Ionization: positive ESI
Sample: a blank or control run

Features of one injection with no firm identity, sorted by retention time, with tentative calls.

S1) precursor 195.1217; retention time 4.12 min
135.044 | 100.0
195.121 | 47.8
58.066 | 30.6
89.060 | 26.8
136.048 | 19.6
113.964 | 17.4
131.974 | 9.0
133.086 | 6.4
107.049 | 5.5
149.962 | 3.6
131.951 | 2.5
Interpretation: Composition C11H16NO2+; not identified further. What was isolated is the M+1 isotope of that ion.

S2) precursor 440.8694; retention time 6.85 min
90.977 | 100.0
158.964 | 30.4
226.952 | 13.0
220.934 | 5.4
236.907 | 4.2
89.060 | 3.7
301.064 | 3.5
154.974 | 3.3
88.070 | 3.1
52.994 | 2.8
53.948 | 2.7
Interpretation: Likely inorganic or metal-containing ion.

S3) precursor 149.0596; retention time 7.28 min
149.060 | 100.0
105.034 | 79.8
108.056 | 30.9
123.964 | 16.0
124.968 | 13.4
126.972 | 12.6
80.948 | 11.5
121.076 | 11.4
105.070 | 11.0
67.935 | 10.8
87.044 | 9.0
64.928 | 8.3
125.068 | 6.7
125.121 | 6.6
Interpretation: Tentative composition C9H9O2+.

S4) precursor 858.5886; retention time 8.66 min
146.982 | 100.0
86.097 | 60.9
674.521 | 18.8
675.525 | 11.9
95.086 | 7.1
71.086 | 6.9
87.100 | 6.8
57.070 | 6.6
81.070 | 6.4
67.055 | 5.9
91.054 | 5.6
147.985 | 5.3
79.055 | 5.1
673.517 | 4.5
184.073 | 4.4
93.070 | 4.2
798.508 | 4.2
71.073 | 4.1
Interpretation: Tentatively the lipid PC 40:6 (C48H84NO8P, [M+Na]+). What was isolated is the M+2 isotope of that ion.
